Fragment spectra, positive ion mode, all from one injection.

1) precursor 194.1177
strong (>30%): 135.0443 [C8H7O2+ (loss of C3H9N)] 194.1174 [precursor]
medium (5-30%): 58.0658 [C3H8N+] 141.9707 170.9737
weak (<5%): 59.9145
Interpretation: Tentatively (4-carboxyphenyl)methyl-trimethylazanium, C[N+](C)(C)Cc1ccc(C(=O)O)cc1 (C11H16NO2, [M]+). (p = 0.56). Retention time: 212 s.
Possible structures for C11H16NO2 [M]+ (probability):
- 0.56 (4-carboxyphenyl)methyl-trimethylazanium, C[N+](C)(C)Cc1ccc(C(=O)O)cc1
- 0.06 (3-carboxyphenyl)methyl-trimethylazanium, C[N+](C)(C)Cc1cccc(C(=O)O)c1
- 0.38 other

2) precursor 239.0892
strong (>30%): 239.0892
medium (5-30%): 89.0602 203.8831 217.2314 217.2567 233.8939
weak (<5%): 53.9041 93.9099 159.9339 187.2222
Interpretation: Ion formula C10H16NaO5+; adduct and structure open. Another ion of the same compound would help confirm this. Retention time: 212 s.

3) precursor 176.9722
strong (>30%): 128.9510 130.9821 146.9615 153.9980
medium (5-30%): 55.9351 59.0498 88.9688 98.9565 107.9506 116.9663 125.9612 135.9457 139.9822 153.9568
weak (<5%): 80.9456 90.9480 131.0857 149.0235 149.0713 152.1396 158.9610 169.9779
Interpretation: Reads as inorganic or metal-containing ion. (p = 0.80). Retention time: 213 s.

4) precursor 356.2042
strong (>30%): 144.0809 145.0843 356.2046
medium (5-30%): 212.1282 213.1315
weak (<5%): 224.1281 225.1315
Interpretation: Ion formula probably C21H27N2O3+. The selected precursor is its M+1 isotope peak. (p = 0.90). Retention time: 217 s.

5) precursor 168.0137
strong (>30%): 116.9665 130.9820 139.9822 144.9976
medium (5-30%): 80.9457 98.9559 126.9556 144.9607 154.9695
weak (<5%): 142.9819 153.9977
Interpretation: Reads as inorganic or metal-containing ion. (p = 0.80). Retention time: 222 s.

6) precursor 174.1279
strong (>30%): 174.1280 [precursor]
medium (5-30%): 118.0657 [C8H8N+ (loss of C4H8)] 132.0809 [C9H10N+ (loss of C3H6)] 145.0889 [C10H11N+•] 159.1048 [C11H13N+•]
weak (<5%): 50.0104 51.9948 55.9352 115.9248 130.9671 144.0808 [C10H10N+ (loss of C2H6)] 146.0788 148.9779 157.1021 [C12H13+ (loss of NH3)] 158.0971 [C11H12N+ (loss of CH4)]
Interpretation: Likely 2,2,4-Trimethyl-1,2-dihydroquinoline, CC1=CC(C)(C)Nc2ccccc21 (C12H15N, [M+H]+). Class: Quinolines and derivatives. (p = 0.88). Retention time: 222 s.
Possible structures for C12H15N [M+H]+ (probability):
- 0.88 2,2,4-Trimethyl-1,2-dihydroquinoline, CC1=CC(C)(C)Nc2ccccc21
- 0.12 other

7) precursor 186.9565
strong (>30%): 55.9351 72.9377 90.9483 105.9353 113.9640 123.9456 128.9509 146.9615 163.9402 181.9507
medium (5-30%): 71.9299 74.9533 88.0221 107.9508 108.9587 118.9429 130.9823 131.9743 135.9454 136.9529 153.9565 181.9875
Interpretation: Reads as inorganic or metal-containing ion. (p = 0.80). Retention time: 222 s.

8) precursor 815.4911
strong (>30%): 83.0498 [C5H7O+] 101.0602 [C5H9O2+] 174.1125 [C8H16NO3+]
medium (5-30%): 58.0659 [C3H8N+] 88.0761 [C4H10NO+] 98.0969 [C6H12N+] 114.0918 [C6H12NO+] 116.0706 [C5H10NO2+] 127.0754 [C7H11O2+] 132.1016 [C6H14NO2+] 142.1219 145.0857 [C7H13O3+] 156.1020 [C8H14NO2+] 216.9908 217.0158 303.3275
weak (<5%): 59.0498 87.0445 [C4H7O2+] 100.0762 611.7875 702.6244 813.3979
Interpretation: Tentatively COC1C(O)CC(=O)OC(C)CC=CC=CC(OC2CCC(N)C(C)O2)C(C)CC(CC=O)C1OC1OC(C)C(OC2CC(C)(O)C(O)C(C)O2)C(N(C)C)C1O (C41H70N2O14, [M+H]+). Class: Organooxygen compounds. (p = 0.59). Retention time: 224 s.
Possible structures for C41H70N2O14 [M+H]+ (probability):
- 0.59 COC1C(O)CC(=O)OC(C)CC=CC=CC(OC2CCC(N)C(C)O2)C(C)CC(CC=O)C1OC1OC(C)C(OC2CC(C)(O)C(O)C(C)O2)C(N(C)C)C1O
- 0.41 other

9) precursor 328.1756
strong (>30%): 182.0813 [C9H12NO3+] 200.0918 [C9H14NO4+]
medium (5-30%): 93.0704 [C7H9+] 111.0809 [C7H11O+] 122.0603 [C7H8NO+] 150.0550 [C8H8NO2+] 168.0656 [C8H10NO3+] 328.1754 [precursor]
weak (<5%): 67.0549 [C5H7+] 123.0680 138.0914 140.0709 [C7H10NO2+] 154.0860 310.1646
Interpretation: Tentatively COC(=O)C1(C(O)C2C=CCCC2)NC(=O)C(CCO)C1(C)O (C16H25NO6, [M+H]+). Class: Carboxylic acids and derivatives. (p = 0.53). Retention time: 225 s.
Possible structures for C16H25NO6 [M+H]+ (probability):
- 0.53 COC(=O)C1(C(O)C2C=CCCC2)NC(=O)C(CCO)C1(C)O
- 0.47 other

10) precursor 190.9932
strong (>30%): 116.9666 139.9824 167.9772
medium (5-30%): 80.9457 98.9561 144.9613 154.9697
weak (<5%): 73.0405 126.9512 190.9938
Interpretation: Reads as inorganic or metal-containing ion. (p = 0.80). Retention time: 226 s.

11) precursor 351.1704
strong (>30%): 144.0810 [C10H10N+] 168.0808 [C12H10N+] 170.0966 [C12H12N+] 228.1020 [C14H14NO2+] 319.1444 [C20H19N2O2+ (loss of CH4O)] 351.1694 [precursor]
medium (5-30%): 136.0757 [C8H10NO+] 142.0650 [C10H8N+] 173.1075 [C11H13N2+] 174.1130 [C8H16NO3+] 196.0763 [C13H10NO+] 198.0917 [C13H12NO+] 202.0859 [C12H12NO2+] 217.9973 218.0236 230.1176 [C14H16NO2+]
weak (<5%): 170.0607 [C11H8NO+] 228.1260 244.1349 262.1239 [C18H16NO+ (loss of C3H7NO2)] 291.1487 303.3271
Interpretation: Likely formula C21H22N2O3 ([M+H]+, ion C21H23N2O3+). (p = 0.81). Retention time: 227 s.
Possible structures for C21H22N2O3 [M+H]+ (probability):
- 0.16 CCC12C=CC(=O)N3CCC4(C(=C(C(=O)OC)C1)Nc1ccccc14)C32
- 0.05 COC(=O)C1=C2Nc3ccccc3C23CCN2CC(=O)C=C(C)C(C1)C23
- 0.79 other

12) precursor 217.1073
strong (>30%): 111.0444 [C6H7O2+] 155.0703 [C8H11O3+ (loss of C2H6O2)] 173.0809 [C8H13O4+ (loss of C2H4O)] 217.1068 [precursor]
medium (5-30%): 55.0550 [C4H7+] 83.0496 [C5H7O+] 87.0446 [C4H7O2+] 89.0602 [C4H9O2+] 98.0606 101.0601 [C5H9O2+] 127.0759 [C7H11O2+ (loss of C3H6O3)] 129.0547 [C6H9O3+ (loss of C4H8O2)] 193.9470 199.0969 [C10H15O4+ (loss of H2O)]
weak (<5%): 83.0862 85.0654 [C5H9O+] 89.0237 [C3H5O3+] 113.0599 172.0589 173.0137 194.9439
Interpretation: Tentatively Lactone G (AA-DEG), O=C1CCCCC(=O)OCCOCCO1 (C10H16O5, [M+H]+). (p = 0.62). Retention time: 228 s.
Possible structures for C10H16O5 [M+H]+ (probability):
- 0.62 Lactone G (AA-DEG), O=C1CCCCC(=O)OCCOCCO1
- 0.38 other

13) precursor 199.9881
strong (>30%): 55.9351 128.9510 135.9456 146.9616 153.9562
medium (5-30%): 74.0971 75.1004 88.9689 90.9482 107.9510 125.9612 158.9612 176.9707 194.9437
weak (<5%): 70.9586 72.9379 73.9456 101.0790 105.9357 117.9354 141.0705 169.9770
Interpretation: Reads as inorganic or metal-containing ion. (p = 0.80). Retention time: 229 s.

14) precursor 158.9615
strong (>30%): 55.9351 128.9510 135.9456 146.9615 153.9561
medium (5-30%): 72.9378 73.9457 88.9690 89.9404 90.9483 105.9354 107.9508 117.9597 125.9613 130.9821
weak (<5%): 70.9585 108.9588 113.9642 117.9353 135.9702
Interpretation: Reads as inorganic or metal-containing ion. (p = 0.80). Retention time: 231 s.

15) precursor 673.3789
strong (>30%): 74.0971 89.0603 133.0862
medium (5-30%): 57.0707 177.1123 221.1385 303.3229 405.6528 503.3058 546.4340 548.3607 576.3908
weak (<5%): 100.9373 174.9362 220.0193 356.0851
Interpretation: By mass alone: 133.0862 C6H13O3+, 89.0603 C4H9O2+, 74.0971 C4H12N+. Possible markers: 133.0862 (polyethylene glycol unit), 89.0603 (polyethylene glycol unit). Retention time: 231 s.

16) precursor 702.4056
strong (>30%): 83.0497 [C5H7O+] 101.0601 [C5H9O2+] 174.1127 [C8H16NO3+]
medium (5-30%): 87.0444 [C4H7O2+] 88.0763 [C4H10NO+] 98.0970 [C6H12N+] 116.0709 [C5H10NO2+] 127.0756 [C7H11O2+] 132.1021 [C6H14NO2+] 145.0861 [C7H13O3+ from *C1CC(C)(O)C(O)C(C)O1] 156.1023 [C8H14NO2+]
weak (<5%): 74.0970 [C4H12N+] 89.0604 [C4H9O2+] 100.0763 [C5H10NO+] 114.0916 115.0996 218.9718 558.3249 702.4026 [precursor]
Interpretation: Likely Turimycin, COC1C(O)CC(=O)OC(C)CC=CC=CC(O)C(C)CC(CC=O)C1OC1OC(C)C(OC2CC(C)(O)C(O)C(C)O2)C(N(C)C)C1O (C35H59NO13, [M+H]+). Class: Organooxygen compounds. (p = 0.78). Retention time: 231 s.
Possible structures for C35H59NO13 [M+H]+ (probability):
- 0.78 Turimycin, COC1C(O)CC(=O)OC(C)CC=CC=CC(O)C(C)CC(CC=O)C1OC1OC(C)C(OC2CC(C)(O)C(O)C(C)O2)C(N(C)C)C1O
- 0.22 other

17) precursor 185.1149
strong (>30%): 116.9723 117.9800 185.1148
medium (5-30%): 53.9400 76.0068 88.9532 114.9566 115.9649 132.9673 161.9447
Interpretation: Reads as inorganic or metal-containing ion. (p = 0.80). Retention time: 234 s.

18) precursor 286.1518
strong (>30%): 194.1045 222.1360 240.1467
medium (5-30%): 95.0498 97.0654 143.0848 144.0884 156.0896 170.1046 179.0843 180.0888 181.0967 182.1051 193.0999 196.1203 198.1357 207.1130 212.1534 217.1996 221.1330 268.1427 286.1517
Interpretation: Ion formula probably C18H21O3+. The selected precursor is its M+1 isotope peak. Retention time: 236 s.

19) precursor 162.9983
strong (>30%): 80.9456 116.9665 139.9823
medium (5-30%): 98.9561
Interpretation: Reads as inorganic or metal-containing ion. (p = 0.80). Retention time: 237 s.

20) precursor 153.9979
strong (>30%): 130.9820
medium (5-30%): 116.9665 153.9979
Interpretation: Reads as inorganic or metal-containing ion. (p = 0.80). Retention time: 238 s.

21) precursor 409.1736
strong (>30%): 391.1632 [C21H24N2NaO4+ (loss of H2O)]
medium (5-30%): 225.1392 [C15H17N2+] 369.1795 373.1506 409.1725 [precursor]
weak (<5%): 101.0602 144.0818 [C10H10N+] 179.0325 300.8850 303.3162 331.1415 371.1367
Interpretation: Ion formula probably C21H26N2NaO5+. (p = 0.72). Retention time: 238 s.

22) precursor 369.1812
strong (>30%): 144.0809 [C10H10N+] 225.1387 [C15H17N2+] 293.1647 [C19H21N2O+ (loss of C2H4O3)] 309.1597 [C19H21N2O2+ (loss of C2H4O2)] 369.1808 [precursor]
medium (5-30%): 138.0914 [C8H12NO+] 156.0807 [C11H10N+] 171.0916 [C11H11N2+] 182.0962 [C13H12N+] 210.1136 [C11H16NO3+] 340.1419 [C19H20N2O4+•] 341.1855
weak (<5%): 122.0966 [C8H12N+] 136.1122 [C9H14N+] 160.0761 [C10H10NO+] 168.0808 [C12H10N+] 196.1118 [C14H14N+] 209.1075 [C14H13N2+] 210.0908 [C14H12NO+] 214.0870 [C13H12NO2+] 219.9589 221.1080 [C15H13N2+]
Interpretation: Likely formula C21H24N2O4 ([M+H]+, ion C21H25N2O4+). (p = 0.87). Retention time: 240 s.
Possible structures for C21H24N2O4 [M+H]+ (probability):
- 0.13 COC(=O)C12CCC34CCCN(C=O)C3C1(CC(=O)C4)c1ccccc1N2
- 0.08 CCC12CC(O)(C(=O)OC)C3=Nc4ccccc4C34CCN(CC3OC31)C42 (in silico)
- 0.04 CCC12CCCN3CC(=O)c4c(n(c5ccccc45)C(O)(C(=O)OC)C1)C32
- 0.75 other

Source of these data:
Mass spectrometer: Q Exactive HF
Preparation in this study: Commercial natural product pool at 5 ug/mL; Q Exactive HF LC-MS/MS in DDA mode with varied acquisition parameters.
Sample metadata: dose: 5 ug/mL; material: commercial natural products pool; method: DDA, apex trigger off
Study: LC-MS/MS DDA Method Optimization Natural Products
Keywords: Natural compounds, Parameters, DDA
